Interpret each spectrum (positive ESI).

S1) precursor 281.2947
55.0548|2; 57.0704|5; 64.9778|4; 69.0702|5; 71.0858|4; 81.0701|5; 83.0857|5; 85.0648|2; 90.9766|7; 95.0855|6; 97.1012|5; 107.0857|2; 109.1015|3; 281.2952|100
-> Low-mass fragments fit 109.1015 C8H13+, 97.1012 C7H13+, 95.0855 C7H11+, 83.0857 C6H11+, 81.0701 C6H9+, 71.0858 C5H11+, 69.0702 C5H9+, 57.0704 C4H9+, 55.0548 C4H7+. No confident formula. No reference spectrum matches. Elutes at 327 s.

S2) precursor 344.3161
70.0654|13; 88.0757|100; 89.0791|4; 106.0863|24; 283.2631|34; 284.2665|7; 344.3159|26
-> [M+H]+ of C20H41NO3; a weak lead is N,N-bis(2-hydroxyethyl)hexadecanamide, CCCCCCCCCCCCCCCC(=O)N(CCO)CCO or something close to it. Class: Fatty Acyls. Elutes at 327 s.
Chance of each structure for C20H41NO3 [M+H]+: N,N-bis(2-hydroxyethyl)hexadecanamide, CCCCCCCCCCCCCCCC(=O)N(CCO)CCO (66%); 2-(2-hydroxyethylamino)ethyl hexadecanoate, CCCCCCCCCCCCCCCC(=O)OCCNCCO (in silico) (4%); none of these (30%)
Peak assignments: 344.3159: C20H42NO3+ (precursor); 283.2631: C18H35O2+ (C2H7NO lost); 106.0863: C4H12NO2+; 88.0757: C4H10NO+; 70.0654: C4H8N+

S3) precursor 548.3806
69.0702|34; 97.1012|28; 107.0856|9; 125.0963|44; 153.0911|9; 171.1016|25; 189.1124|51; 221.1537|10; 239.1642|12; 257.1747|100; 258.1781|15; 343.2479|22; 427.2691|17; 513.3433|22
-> Likely formula C28H50O9 ([M+NH4]+, ion C28H54NO9+). Elutes at 329 s.
Peak assignments: 513.3433: C28H49O8+ (H2O + NH3 lost); 343.2479: C19H35O5+; 257.1747: C14H25O4+; 239.1642: C14H23O3+; 221.1537: C14H21O2+; 189.1124: C9H17O4+; 171.1016: C9H15O3+; 153.0911: C9H13O2+; 125.0963: C8H13O+; 107.0856: C8H11+; 97.1012: C7H13+; 69.0702: C5H9+

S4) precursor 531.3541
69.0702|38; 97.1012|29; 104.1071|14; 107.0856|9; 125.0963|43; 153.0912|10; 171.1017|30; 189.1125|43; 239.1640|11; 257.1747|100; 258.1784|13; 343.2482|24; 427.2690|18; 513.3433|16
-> Ion formula probably C28H51O9+. Elutes at 329 s.
Chance of each structure for C28H50O9 [M+H]+: CC(C)(CO)COC(=O)CCCCCCCC(=O)OCC(C)(C)COC(=O)CCCCCCCC(=O)O (in silico) (10%); none of these (90%)
Peak assignments: 513.3433: C28H49O8+ (H2O lost); 427.2690: C23H39O7+; 343.2482: C19H35O5+; 257.1747: C14H25O4+; 239.1640: C14H23O3+; 189.1125: C9H17O4+; 171.1017: C9H15O3+; 153.0912: C9H13O2+; 125.0963: C8H13O+; 107.0856: C8H11+; 97.1012: C7H13+; 69.0702: C5H9+

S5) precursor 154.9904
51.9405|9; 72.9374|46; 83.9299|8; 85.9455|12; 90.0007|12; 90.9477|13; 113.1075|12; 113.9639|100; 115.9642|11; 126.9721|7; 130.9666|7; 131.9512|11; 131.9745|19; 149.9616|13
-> Likely inorganic or metal-containing ion. Elutes at 330 s.

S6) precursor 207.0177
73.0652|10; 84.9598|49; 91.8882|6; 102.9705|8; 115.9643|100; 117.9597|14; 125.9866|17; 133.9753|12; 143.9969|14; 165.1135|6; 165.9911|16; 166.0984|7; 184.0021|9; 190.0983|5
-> Likely inorganic or metal-containing ion. Elutes at 332 s.

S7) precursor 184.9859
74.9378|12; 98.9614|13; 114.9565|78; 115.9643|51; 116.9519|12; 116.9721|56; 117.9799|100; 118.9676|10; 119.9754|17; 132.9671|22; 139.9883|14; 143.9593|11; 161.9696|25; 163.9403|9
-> Likely inorganic or metal-containing ion. Elutes at 333 s.

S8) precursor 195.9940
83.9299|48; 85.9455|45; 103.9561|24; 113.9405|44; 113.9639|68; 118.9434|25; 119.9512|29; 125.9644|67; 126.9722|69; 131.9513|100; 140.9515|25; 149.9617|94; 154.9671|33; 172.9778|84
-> Likely inorganic or metal-containing ion. Elutes at 336 s.

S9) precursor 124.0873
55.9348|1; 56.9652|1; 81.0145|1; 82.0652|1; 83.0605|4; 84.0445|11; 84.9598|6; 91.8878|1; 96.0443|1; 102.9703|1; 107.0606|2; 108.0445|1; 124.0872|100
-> Ion formula probably C6H10N3+. The call may need more than this one scan. Elutes at 337 s.

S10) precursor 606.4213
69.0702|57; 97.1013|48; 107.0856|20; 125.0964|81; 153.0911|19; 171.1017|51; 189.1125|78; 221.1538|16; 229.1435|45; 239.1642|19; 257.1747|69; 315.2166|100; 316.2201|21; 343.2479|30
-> Likely formula C31H56O10 ([M+NH4]+, ion C31H60NO10+). Elutes at 340 s.
Peak assignments: 343.2479: C19H35O5+; 315.2166: C17H31O5+; 257.1747: C14H25O4+; 239.1642: C14H23O3+; 229.1435: C12H21O4+; 221.1538: C14H21O2+; 189.1125: C9H17O4+; 171.1017: C9H15O3+; 153.0911: C9H13O2+; 125.0964: C8H13O+; 107.0856: C8H11+; 97.1013: C7H13+; 69.0702: C5H9+

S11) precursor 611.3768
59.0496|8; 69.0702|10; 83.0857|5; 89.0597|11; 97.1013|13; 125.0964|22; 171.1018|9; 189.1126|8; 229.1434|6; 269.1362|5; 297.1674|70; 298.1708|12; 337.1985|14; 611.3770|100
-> Likely formula C31H56O10 ([M+Na]+, ion C31H56NaO10+). Elutes at 340 s.
Peak assignments: 611.3770: C31H56NaO10+ (precursor); 337.1985: C17H30NaO5+; 297.1674: C14H26NaO5+; 269.1362: C12H22NaO5+; 229.1434: C12H21O4+; 189.1126: C9H17O4+; 171.1018: C9H15O3+; 125.0964: C8H13O+; 97.1013: C7H13+; 89.0597: C4H9O2+; 83.0857: C6H11+; 69.0702: C5H9+; 59.0496: C3H7O+

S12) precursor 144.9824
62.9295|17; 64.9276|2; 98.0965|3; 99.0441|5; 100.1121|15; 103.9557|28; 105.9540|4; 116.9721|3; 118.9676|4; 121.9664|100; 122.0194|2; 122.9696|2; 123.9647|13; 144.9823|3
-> Likely inorganic or metal-containing ion. Elutes at 341 s.

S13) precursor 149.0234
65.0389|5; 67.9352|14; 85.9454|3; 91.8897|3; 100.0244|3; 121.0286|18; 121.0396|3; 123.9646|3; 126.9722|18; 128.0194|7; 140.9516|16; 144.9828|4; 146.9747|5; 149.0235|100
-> Ion formula C8H5O3+; adduct and structure open. Elutes at 343 s.

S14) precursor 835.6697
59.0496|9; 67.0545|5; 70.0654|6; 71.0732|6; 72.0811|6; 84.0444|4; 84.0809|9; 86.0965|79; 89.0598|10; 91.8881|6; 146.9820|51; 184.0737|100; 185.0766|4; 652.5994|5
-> Ion formula probably C47H93N2NaO6P+. A better scan would help confirm this. Elutes at 346 s.
Peak assignments: 652.5994: C42H79NNaO2+; 146.9820: C2H5NaO4P+; 86.0965: C5H12N+; 84.0809: C5H10N+; 84.0444: C4H6NO+; 72.0811: C4H10N+; 70.0654: C4H8N+; 67.0545: C5H7+; 59.0496: C3H7O+

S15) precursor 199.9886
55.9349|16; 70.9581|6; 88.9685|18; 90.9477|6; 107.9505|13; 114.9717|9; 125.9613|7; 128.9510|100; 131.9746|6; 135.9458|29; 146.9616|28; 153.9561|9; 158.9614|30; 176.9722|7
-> Likely inorganic or metal-containing ion. Elutes at 347 s.

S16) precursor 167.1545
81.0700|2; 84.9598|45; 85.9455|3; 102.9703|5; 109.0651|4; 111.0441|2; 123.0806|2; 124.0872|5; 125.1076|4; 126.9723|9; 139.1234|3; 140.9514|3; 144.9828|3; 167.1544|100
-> Ion formula probably C10H19N2+. The call may need more than this one scan. Elutes at 347 s.

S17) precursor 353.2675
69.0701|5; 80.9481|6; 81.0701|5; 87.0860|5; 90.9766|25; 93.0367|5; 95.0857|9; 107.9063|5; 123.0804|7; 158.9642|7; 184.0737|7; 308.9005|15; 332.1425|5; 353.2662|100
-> Low-mass fragments fit 123.0804 C8H11O+, 95.0857 C7H11+, 81.0701 C6H9+, 69.0701 C5H9+. No confident formula. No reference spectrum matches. Elutes at 350 s.

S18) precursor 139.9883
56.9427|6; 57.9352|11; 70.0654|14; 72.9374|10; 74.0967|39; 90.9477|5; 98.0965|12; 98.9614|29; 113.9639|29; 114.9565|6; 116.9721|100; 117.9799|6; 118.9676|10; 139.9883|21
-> Likely inorganic or metal-containing ion. Elutes at 351 s.

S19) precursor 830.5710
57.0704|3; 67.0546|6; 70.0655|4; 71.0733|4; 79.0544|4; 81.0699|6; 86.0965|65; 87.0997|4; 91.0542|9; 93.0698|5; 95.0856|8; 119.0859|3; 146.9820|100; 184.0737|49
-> Likely formula C46H82NO8P ([M+Na]+, ion C46H82NNaO8P+). Class: Glycerophospholipids. Elutes at 352 s.
Peak assignments: 146.9820: C2H5NaO4P+; 95.0856: C7H11+; 93.0698: C7H9+; 91.0542: C7H7+; 86.0965: C5H12N+; 81.0699: C6H9+; 79.0544: C6H7+; 67.0546: C5H7+

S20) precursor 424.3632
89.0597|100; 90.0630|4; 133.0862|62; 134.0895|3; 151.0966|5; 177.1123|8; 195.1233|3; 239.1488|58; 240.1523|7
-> Likely Laureth-5, CCCCCCCCCCCCOCCOCCOCCOCCOCCO or a close isomer (C22H46O6, [M+NH4]+). Class: Organooxygen compounds. Elutes at 353 s.
Chance of each structure for C22H46O6 [M+NH4]+: Laureth-5, CCCCCCCCCCCCOCCOCCOCCOCCOCCO (49%); CCCCCCCCCCC(C)OCCOCCOCCOCCOCCO (17%); CCCCCCCCCC(CC)OCCOCCOCCOCCOCCO (9%); CCCCCCCC(CCCC)OCCOCCOCCOCCOCCO (4%); none of these (21%)
Peak assignments: 239.1488: C10H23O6+; 151.0966: C6H15O4+

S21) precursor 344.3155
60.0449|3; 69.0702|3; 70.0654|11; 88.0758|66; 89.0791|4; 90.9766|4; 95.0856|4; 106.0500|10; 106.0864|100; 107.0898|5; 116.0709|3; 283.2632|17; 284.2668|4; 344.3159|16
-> Likely N,N-bis(2-hydroxyethyl)hexadecanamide, CCCCCCCCCCCCCCCC(=O)N(CCO)CCO or a close isomer (C20H41NO3, [M+H]+). Class: Fatty Acyls. Elutes at 355 s.
Chance of each structure for C20H41NO3 [M+H]+: N,N-bis(2-hydroxyethyl)hexadecanamide, CCCCCCCCCCCCCCCC(=O)N(CCO)CCO (76%); none of these (24%)
Peak assignments: 344.3159: C20H42NO3+ (precursor); 283.2632: C18H35O2+ (C2H7NO lost); 106.0864: C4H12NO2+; 106.0500: C3H8NO3+; 95.0856: C7H11+; 88.0758: C4H10NO+; 70.0654: C4H8N+

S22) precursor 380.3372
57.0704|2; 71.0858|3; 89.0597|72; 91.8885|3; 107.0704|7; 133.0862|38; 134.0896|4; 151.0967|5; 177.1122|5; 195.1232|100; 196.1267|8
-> [M+NH4]+ of C20H42O5; a weak lead is 3,6,9,12-Tetraoxatetracosan-1-ol, CCCCCCCCCCCCOCCOCCOCCOCCO or something close to it. Class: Organooxygen compounds. Elutes at 356 s.
Chance of each structure for C20H42O5 [M+NH4]+: 3,6,9,12-Tetraoxatetracosan-1-ol, CCCCCCCCCCCCOCCOCCOCCOCCO (69%); 2-[2-[2-(2-dodecan-2-yloxyethoxy)ethoxy]ethoxy]ethanol, CCCCCCCCCCC(C)OCCOCCOCCOCCO (9%); 2-[2-[2-(2-dodecan-3-yloxyethoxy)ethoxy]ethoxy]ethanol, CCCCCCCCCC(CC)OCCOCCOCCOCCO (6%); none of these (16%)
Peak assignments: 195.1232: C8H19O5+; 151.0967: C6H15O4+; 107.0704: C4H11O3+

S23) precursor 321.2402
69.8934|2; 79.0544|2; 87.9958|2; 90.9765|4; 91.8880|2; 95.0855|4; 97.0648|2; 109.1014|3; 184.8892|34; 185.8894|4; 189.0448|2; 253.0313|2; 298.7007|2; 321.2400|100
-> Ion formula C18H34NaO3+; adduct and structure open. This ion alone may not settle the call. Elutes at 356 s.

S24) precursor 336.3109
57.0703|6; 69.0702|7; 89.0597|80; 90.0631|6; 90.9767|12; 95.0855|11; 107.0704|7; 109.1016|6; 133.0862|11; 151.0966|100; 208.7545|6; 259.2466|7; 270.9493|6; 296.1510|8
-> Likely Triethylene Glycol Monododecyl Ether, CCCCCCCCCCCCOCCOCCOCCO or a close isomer (C18H38O4, [M+NH4]+). Class: Organooxygen compounds. Elutes at 357 s.
Chance of each structure for C18H38O4 [M+NH4]+: Triethylene Glycol Monododecyl Ether, CCCCCCCCCCCCOCCOCCOCCO (75%); 2-[2-(2-dodecan-2-yloxyethoxy)ethoxy]ethanol, CCCCCCCCCCC(C)OCCOCCOCCO (5%); 2-[2-(2-dodecan-3-yloxyethoxy)ethoxy]ethanol, CCCCCCCCCC(CC)OCCOCCOCCO (4%); none of these (16%)
Peak assignments: 151.0966: C6H15O4+; 109.1016: C8H13+; 107.0704: C4H11O3+; 95.0855: C7H11+; 69.0702: C5H9+; 57.0703: C4H9+

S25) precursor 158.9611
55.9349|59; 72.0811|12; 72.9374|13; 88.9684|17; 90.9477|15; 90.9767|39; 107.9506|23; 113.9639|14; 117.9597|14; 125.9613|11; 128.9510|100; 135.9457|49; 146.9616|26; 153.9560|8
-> Likely inorganic or metal-containing ion. Elutes at 357 s.

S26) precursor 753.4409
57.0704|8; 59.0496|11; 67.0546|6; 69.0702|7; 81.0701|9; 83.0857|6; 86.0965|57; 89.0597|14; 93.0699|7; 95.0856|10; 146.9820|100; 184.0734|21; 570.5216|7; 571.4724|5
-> Low-mass fragments fit 95.0856 C7H11+, 93.0699 C7H9+, 89.0597 C4H9O2+, 86.0965 C5H12N+, 83.0857 C6H11+, 81.0701 C6H9+, 69.0702 C5H9+, 67.0546 C5H7+, 59.0496 C3H7O+, 57.0704 C4H9+. No confident formula. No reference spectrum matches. Elutes at 359 s.

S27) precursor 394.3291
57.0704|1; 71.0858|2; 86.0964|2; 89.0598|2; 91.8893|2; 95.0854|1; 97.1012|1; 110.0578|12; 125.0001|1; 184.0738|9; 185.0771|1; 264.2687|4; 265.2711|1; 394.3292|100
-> Low-mass fragments fit 97.1012 C7H13+, 95.0854 C7H11+, 89.0598 C4H9O2+, 86.0964 C5H12N+, 71.0858 C5H11+, 57.0704 C4H9+. No confident formula. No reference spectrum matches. Elutes at 361 s.

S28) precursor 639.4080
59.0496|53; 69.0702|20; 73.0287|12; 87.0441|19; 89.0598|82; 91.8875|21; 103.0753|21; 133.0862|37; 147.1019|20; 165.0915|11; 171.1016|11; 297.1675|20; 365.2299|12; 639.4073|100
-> Ion formula probably C33H60NaO10+. Elutes at 363 s.
Peak assignments: 639.4073: C33H60NaO10+ (precursor); 365.2299: C19H34NaO5+; 297.1675: C14H26NaO5+; 171.1016: C9H15O3+; 165.0915: C10H13O2+; 147.1019: C7H15O3+; 133.0862: C6H13O3+; 103.0753: C5H11O2+; 89.0598: C4H9O2+; 87.0441: C4H7O2+; 73.0287: C3H5O2+; 69.0702: C5H9+; 59.0496: C3H7O+

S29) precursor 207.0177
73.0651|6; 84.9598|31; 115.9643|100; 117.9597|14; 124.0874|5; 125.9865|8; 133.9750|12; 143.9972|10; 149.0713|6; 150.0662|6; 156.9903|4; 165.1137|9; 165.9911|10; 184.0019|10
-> Likely inorganic or metal-containing ion. A better scan would help confirm this. Elutes at 365 s.

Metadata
Species: Homo sapiens
Mass spectrometer: Q Exactive
Study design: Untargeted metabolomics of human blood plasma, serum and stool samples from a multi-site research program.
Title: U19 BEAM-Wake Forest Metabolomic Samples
